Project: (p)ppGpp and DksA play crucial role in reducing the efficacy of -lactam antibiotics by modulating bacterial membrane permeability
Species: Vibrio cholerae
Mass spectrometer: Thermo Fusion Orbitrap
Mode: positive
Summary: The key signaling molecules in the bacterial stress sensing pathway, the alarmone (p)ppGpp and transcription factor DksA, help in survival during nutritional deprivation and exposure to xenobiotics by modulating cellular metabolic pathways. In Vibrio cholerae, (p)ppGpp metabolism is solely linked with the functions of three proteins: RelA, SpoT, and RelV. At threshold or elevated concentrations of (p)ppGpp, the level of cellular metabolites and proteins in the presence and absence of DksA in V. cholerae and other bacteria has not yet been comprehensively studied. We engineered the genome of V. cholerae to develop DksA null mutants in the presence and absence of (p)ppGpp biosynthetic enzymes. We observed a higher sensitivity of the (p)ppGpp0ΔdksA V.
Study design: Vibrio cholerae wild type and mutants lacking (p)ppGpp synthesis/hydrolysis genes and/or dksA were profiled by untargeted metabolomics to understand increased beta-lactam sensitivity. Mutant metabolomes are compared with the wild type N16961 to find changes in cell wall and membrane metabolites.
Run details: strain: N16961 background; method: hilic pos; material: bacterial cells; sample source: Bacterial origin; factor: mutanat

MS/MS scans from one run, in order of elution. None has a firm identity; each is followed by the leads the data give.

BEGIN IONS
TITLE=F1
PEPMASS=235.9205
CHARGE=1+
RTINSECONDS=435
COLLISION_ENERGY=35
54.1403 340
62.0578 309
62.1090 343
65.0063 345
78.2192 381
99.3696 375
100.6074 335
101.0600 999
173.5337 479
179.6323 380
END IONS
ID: Likely inorganic or metal-containing ion. A better scan would help confirm this.

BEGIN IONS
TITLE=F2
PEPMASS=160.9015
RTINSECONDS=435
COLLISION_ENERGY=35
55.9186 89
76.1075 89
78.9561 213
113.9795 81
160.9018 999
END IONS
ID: Likely inorganic or metal-containing ion.

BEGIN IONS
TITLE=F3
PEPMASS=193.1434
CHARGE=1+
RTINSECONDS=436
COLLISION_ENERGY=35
53.7432 45
59.0495 999 C3H7O+
68.2808 49
89.7058 42
104.9969 42
135.7974 54
147.3059 46
151.5468 51
164.7805 45
181.6140 59
END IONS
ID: Composition C9H21O4+; not identified further. A better scan would help confirm this.

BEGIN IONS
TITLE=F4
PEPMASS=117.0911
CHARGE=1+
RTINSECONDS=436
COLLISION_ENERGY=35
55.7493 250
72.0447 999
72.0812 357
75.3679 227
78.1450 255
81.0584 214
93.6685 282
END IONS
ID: Likely formula C6H12O2 ([M+H]+, ion C6H13O2+). Some main peaks are unassigned, so the spectrum may be mixed.

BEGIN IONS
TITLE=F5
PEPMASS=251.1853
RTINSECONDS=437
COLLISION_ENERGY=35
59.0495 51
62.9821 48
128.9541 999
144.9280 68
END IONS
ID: Composition C12H27O5+; not identified further. A better scan would help confirm this. Some main peaks are unassigned, so the spectrum may be mixed. The spectrum may be mixed.

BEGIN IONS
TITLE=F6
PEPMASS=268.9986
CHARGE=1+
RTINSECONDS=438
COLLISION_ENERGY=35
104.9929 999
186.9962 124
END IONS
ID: Likely salt cluster ion: C6H9O6Na4+.

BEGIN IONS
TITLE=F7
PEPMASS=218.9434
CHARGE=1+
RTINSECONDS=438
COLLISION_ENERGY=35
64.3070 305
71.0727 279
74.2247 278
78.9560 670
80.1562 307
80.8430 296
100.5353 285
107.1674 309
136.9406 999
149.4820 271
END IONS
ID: Likely inorganic or metal-containing ion. A better scan would help confirm this.

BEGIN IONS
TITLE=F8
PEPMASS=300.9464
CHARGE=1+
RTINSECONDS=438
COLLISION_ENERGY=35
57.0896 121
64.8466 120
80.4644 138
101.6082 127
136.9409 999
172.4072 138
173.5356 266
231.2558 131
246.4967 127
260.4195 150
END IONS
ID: Likely salt cluster ion: C6H9O6Na2K2+. A better scan would help confirm this.

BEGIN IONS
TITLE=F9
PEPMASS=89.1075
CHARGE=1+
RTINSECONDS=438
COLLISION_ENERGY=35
72.0812 999 C4H10N+ loss of NH3
END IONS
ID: Likely Putrescine, NCCCCN (C4H12N2, [M+H]+). A better scan would help confirm this.
Structure candidates for C4H12N2 [M+H]+, most likely first: Putrescine, NCCCCN 0.89 | something else 0.11

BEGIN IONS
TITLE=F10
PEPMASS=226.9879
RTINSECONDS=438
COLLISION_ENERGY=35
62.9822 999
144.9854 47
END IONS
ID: Likely salt cluster ion: C4H7O5Na4+.

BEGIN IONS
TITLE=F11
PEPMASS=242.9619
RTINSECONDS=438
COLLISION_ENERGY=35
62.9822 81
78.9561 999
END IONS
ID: Likely inorganic or metal-containing ion.

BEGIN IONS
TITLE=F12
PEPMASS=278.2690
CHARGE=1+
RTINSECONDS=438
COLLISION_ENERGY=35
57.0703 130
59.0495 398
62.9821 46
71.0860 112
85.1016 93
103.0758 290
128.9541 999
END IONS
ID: Composition C15H36NO3+; not identified further. A better scan would help confirm this. Some main peaks are unassigned, so the spectrum may be mixed.

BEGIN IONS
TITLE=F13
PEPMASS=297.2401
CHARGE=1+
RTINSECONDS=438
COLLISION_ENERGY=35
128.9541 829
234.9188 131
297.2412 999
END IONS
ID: Composition C16H34NaO3+; not identified further. Another ion of the same compound would help confirm this.

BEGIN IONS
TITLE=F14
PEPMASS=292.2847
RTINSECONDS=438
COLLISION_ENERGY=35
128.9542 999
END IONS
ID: Composition C16H38NO3+; not identified further. A better scan would help confirm this. Some main peaks are unassigned, so the spectrum may be mixed. The spectrum may be mixed.

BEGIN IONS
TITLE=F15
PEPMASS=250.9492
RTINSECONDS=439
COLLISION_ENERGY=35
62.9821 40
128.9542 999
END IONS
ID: Likely inorganic or metal-containing ion.
